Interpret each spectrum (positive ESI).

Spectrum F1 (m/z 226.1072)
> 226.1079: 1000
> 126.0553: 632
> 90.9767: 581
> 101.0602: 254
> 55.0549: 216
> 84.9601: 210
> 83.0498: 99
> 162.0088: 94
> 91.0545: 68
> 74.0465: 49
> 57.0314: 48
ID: Best ion formula, uncertain: C11H16NO4+. Estimated probability 0.63. RT = 5.0 min.
Ranked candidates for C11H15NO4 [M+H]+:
- 0.35 5-(3-hydroxy-2-methyl-4-oxo-1-pyridinyl)pentanoic acid, Cc1c(O)c(=O)ccn1CCCCC(=O)O
- 0.65 something else
Peaks:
- 226.1079 C11H16NO4+ precursor
- 126.0553 C6H8NO2+
- 101.0602 C5H9O2+
- 91.0545 C7H7+
- 83.0498 C5H7O+
- 55.0549 C4H7+

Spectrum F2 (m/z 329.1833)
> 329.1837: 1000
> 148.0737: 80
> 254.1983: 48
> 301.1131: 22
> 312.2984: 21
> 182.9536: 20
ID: Best ion formula, uncertain: C17H26N2NaO3+. Estimated probability 0.62. RT = 4.1 min.
Ranked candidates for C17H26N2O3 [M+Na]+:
- 0.25 8-[[4-(dimethylamino)benzoyl]amino]octanoic acid, CN(C)c1ccc(C(=O)NCCCCCCCC(=O)O)cc1
- 0.75 something else
Peaks:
- 329.1837 C17H26N2NaO3+ precursor
- 148.0737 C7H11NNaO+

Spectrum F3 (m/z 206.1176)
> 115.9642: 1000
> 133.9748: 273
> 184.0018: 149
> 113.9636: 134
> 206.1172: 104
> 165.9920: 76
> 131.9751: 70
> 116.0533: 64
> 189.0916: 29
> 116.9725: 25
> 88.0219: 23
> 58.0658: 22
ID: Best ion formula, uncertain: C12H16NO2+. The call may need more than this one scan. Much of the strong signal is not assigned to this ion. RT = 9.0 min

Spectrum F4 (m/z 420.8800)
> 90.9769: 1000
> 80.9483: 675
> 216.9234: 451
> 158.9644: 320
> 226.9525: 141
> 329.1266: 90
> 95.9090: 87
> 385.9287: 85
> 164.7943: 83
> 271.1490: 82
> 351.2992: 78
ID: Reads as inorganic or metal-containing ion. Estimated probability 0.80. RT = 7.7 min

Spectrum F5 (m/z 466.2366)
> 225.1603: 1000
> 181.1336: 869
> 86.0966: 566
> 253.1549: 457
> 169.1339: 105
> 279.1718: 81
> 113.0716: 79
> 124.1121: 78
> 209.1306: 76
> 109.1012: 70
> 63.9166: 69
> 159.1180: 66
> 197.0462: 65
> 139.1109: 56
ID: Low-mass fragments fit 124.1121 C8H14N+, 113.0716 C5H9N2O+, 109.1012 C8H13+, 86.0966 C5H12N+. Possible markers: 86.0966 (leucine or isoleucine immonium). RT = 4.3 min

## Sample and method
Organism or sample type: Rattus norvegicus
Instrument: Q Exactive
Study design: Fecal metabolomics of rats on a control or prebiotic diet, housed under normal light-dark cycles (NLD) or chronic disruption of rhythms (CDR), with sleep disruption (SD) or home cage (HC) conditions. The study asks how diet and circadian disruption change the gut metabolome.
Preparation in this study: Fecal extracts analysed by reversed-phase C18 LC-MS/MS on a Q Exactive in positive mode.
Treatment: prebiotic diet
Material: feces
Data set: ONR Primary - Rat - fecal
